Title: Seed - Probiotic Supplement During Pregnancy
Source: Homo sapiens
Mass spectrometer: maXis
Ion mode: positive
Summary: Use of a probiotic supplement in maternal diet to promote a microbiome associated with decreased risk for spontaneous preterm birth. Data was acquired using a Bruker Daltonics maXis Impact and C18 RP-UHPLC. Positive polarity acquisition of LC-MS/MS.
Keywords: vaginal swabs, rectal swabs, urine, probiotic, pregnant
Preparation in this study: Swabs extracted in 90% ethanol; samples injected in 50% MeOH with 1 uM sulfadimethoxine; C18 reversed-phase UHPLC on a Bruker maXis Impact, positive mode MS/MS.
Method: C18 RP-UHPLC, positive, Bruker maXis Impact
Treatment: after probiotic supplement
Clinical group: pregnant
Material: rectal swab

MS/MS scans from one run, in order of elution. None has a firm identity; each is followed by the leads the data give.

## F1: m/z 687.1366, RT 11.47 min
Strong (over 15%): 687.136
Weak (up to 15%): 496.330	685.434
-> Likely inorganic or metal-containing ion. A better scan would help confirm this. Estimated probability 0.75.

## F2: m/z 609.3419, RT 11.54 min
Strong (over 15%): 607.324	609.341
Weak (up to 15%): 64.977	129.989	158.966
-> Best ion formula, uncertain: C34H50NaO8+. A better scan would help confirm this.

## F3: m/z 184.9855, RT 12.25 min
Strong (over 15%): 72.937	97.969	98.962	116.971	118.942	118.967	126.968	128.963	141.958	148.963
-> Likely inorganic or metal-containing ion. A better scan would help confirm this. Estimated probability 0.78.

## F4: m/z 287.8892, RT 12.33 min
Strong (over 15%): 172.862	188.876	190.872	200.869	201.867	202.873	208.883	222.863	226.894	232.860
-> Likely inorganic or metal-containing ion. Estimated probability 0.80.

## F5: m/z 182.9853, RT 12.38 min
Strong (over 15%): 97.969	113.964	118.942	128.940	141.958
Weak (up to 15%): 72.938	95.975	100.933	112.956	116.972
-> Likely inorganic or metal-containing ion. Estimated probability 0.80.
